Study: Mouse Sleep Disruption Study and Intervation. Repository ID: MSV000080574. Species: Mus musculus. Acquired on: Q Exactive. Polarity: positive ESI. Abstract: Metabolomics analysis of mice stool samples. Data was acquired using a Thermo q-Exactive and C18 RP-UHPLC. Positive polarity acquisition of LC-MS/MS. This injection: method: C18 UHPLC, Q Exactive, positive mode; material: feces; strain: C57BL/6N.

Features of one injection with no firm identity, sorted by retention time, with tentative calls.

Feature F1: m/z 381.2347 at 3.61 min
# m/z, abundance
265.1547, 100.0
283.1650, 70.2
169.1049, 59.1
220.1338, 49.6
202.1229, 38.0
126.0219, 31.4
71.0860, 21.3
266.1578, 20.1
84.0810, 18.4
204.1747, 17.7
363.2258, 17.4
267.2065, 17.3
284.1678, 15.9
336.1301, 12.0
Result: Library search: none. No formula scored well. Losses from the precursor: H2O to 363.2258. Low-mass fragments fit 84.0810 C5H10N+, 71.0860 C5H11+. Often a marker: 84.0810 (lysine or pipecolate immonium); isomers are possible.

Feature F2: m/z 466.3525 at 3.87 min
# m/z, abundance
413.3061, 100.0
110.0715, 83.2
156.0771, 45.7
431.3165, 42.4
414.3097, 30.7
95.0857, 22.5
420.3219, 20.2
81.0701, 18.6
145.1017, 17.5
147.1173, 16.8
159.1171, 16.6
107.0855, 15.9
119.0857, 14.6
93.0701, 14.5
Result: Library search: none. No formula scored well. Losses from the precursor: H2O + NH3 to 431.3165. Low-mass fragments fit 159.1171 C12H15+, 147.1173 C11H15+, 145.1017 C11H13+, 119.0857 C9H11+, 107.0855 C8H11+, 95.0857 C7H11+, 93.0701 C7H9+, 81.0701 C6H9+.

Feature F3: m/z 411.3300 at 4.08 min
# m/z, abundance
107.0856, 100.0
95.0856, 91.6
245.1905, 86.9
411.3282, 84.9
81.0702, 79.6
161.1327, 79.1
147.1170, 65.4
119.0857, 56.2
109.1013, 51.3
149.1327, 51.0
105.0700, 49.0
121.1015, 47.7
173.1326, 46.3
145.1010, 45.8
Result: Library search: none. No formula scored well. Low-mass fragments fit 173.1326 C13H17+, 161.1327 C12H17+, 149.1327 C11H17+, 147.1170 C11H15+, 145.1010 C11H13+, 119.0857 C9H11+, 109.1013 C8H13+, 107.0856 C8H11+, 105.0700 C8H9+, 95.0856 C7H11+, 81.0702 C6H9+.

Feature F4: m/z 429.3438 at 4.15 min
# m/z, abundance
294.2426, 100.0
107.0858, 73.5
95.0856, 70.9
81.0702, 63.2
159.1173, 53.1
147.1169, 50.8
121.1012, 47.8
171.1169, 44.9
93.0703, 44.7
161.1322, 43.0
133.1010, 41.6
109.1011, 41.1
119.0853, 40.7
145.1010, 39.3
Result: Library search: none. Tentative formulas, best first: C22H45N4O4+ 0.27. Low-mass fragments fit 171.1169 C13H15+, 161.1322 C12H17+, 159.1173 C12H15+, 147.1169 C11H15+, 145.1010 C11H13+, 133.1010 C10H13+, 119.0853 C9H11+, 109.1011 C8H13+, 107.0858 C8H11+, 95.0856 C7H11+, 93.0703 C7H9+, 81.0702 C6H9+.

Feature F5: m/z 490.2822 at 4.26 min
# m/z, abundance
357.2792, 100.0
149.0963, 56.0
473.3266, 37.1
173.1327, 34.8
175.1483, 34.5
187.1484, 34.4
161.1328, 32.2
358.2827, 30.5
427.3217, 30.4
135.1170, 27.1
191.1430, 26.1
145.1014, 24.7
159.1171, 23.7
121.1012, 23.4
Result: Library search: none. No formula scored well. Low-mass fragments fit 173.1327 C13H17+, 161.1328 C12H17+, 159.1171 C12H15+, 145.1014 C11H13+, 135.1170 C10H15+.

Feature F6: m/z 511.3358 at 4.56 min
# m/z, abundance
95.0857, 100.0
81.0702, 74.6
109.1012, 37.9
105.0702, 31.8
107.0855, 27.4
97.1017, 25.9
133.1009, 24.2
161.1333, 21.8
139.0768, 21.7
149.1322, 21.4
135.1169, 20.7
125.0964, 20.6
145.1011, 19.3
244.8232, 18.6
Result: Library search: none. No formula scored well. Low-mass fragments fit 161.1333 C12H17+, 149.1322 C11H17+, 145.1011 C11H13+, 135.1169 C10H15+, 133.1009 C10H13+, 125.0964 C8H13O+, 109.1012 C8H13+, 107.0855 C8H11+, 105.0702 C8H9+, 97.1017 C7H13+, 95.0857 C7H11+, 81.0702 C6H9+.

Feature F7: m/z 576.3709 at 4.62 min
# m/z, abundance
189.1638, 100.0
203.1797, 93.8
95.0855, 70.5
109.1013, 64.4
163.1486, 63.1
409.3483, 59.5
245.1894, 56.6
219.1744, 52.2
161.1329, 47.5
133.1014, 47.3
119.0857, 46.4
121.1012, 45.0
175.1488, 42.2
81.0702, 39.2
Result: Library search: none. Tentative formulas, best first: C36H50NO5+ 0.19. Low-mass fragments fit 163.1486 C12H19+, 161.1329 C12H17+, 133.1014 C10H13+, 119.0857 C9H11+, 109.1013 C8H13+, 95.0855 C7H11+, 81.0702 C6H9+.

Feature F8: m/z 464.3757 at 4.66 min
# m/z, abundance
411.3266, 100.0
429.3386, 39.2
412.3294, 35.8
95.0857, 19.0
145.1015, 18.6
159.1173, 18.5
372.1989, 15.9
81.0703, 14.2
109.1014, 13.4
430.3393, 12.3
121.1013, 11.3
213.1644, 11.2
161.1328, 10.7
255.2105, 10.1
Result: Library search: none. No formula scored well. Losses from the precursor: H2O + NH3 to 429.3386. Low-mass fragments fit 161.1328 C12H17+, 159.1173 C12H15+, 145.1015 C11H13+, 109.1014 C8H13+, 95.0857 C7H11+, 81.0703 C6H9+.

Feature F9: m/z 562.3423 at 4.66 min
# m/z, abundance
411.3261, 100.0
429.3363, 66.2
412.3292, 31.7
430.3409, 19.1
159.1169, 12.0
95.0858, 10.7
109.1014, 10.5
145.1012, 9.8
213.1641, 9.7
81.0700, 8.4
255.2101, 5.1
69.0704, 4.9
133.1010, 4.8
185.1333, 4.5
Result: Likely formula C28H48O8S ([M+NH4]+, ion C28H52NO8S+).

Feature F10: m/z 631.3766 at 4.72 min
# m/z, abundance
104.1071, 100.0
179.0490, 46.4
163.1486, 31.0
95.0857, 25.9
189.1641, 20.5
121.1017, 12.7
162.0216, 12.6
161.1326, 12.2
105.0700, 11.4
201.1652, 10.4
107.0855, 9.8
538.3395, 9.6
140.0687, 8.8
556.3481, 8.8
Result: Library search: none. No formula scored well. Low-mass fragments fit 163.1486 C12H19+, 161.1326 C12H17+, 107.0855 C8H11+, 105.0700 C8H9+, 104.1071 C5H14NO+, 95.0857 C7H11+. Often a marker: 104.1071 (choline); isomers are possible.

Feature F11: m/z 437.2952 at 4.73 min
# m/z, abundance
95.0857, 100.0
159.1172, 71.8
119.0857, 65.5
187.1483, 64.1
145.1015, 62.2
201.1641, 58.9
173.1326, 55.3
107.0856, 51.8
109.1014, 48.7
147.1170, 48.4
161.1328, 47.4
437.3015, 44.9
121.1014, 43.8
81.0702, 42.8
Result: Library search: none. Tentative formulas, best first: C31H37N2+ 0.41. Low-mass fragments fit 173.1326 C13H17+, 161.1328 C12H17+, 159.1172 C12H15+, 147.1170 C11H15+, 145.1015 C11H13+, 119.0857 C9H11+, 109.1014 C8H13+, 107.0856 C8H11+, 95.0857 C7H11+, 81.0702 C6H9+.

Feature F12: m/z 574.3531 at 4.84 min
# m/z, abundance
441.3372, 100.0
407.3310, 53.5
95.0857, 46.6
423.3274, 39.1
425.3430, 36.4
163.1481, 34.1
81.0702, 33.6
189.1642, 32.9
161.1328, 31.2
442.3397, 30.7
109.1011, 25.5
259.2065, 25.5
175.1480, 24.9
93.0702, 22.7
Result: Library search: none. Tentative formulas, best first: C36H48NO5+ 0.53. Under C36H48NO5+: fragments: 423.3274 C29H43O2+, 407.3310 C29H43O+, 259.2065 C18H27O+, 189.1642 C14H21+, 175.1480 C13H19+, 163.1481 C12H19+, 161.1328 C12H17+, 109.1011 C8H13+, 95.0857 C7H11+, 93.0702 C7H9+, 81.0702 C6H9+.

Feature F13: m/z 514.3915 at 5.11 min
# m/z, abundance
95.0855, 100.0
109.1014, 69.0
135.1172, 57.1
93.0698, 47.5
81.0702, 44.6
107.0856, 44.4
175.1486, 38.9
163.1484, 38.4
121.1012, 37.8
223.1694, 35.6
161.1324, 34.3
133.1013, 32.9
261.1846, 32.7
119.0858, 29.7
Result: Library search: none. Tentative formulas, best first: C32H52NO4+ 0.43. Low-mass fragments fit 163.1484 C12H19+, 161.1324 C12H17+, 135.1172 C10H15+, 133.1013 C10H13+, 119.0858 C9H11+, 109.1014 C8H13+, 107.0856 C8H11+, 95.0855 C7H11+, 93.0698 C7H9+, 81.0702 C6H9+.
